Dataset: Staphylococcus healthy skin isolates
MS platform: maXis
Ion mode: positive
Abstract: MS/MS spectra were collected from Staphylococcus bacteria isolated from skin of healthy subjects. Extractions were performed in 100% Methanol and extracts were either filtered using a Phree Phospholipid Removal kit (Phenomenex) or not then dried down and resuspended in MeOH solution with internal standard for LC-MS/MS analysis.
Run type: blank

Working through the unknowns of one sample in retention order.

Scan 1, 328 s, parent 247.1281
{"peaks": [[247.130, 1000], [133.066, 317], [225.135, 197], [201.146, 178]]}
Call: Ion formula probably C13H20NaO3+. This ion alone may not settle the call.

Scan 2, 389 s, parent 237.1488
{"peaks": [[181.086, 1000, "C10H13O3+"], [149.062, 612], [107.049, 387, "C7H7O+"], [163.111, 256, "C11H15O+"], [219.037, 101], [122.067, 85], [181.057, 85], [107.019, 78], [194.073, 64], [113.022, 47, "C5H5O3+"], [150.063, 17]]}
Call: Likely formula C14H20O3 ([M+H]+, ion C14H21O3+). This scan alone may not settle the call.
Possible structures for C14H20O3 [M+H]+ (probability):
methyl 3-[4-(2-methylpropoxy)phenyl]propanoate, COC(=O)CCc1ccc(OCC(C)C)cc1: 7%
methyl 3-(3-tert-butyl-4-hydroxyphenyl)propanoate, COC(=O)CCc1ccc(O)c(C(C)(C)C)c1: 5%
not listed: 88%

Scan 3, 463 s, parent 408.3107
{"peaks": [[250.179, 1000, "C15H24NO2+"], [236.162, 486, "C14H22NO2+"], [221.176, 348, "C11H25O4+"], [248.160, 196], [220.166, 172], [266.175, 162, "C15H24NO3+"], [251.173, 157], [237.167, 137], [206.152, 122], [164.107, 113, "C10H14NO+"], [362.300, 104], [294.171, 88, "C16H24NO4+"], [222.188, 77, "C14H24NO+"], [253.166, 65], [138.054, 63, "C7H8NO2+"], [178.111, 61], [206.122, 59], [192.130, 55], [238.169, 52], [254.174, 51, "C14H24NO3+"], [225.025, 46], [166.933, 44]]}
Call: Ion formula probably C24H42NO4+.
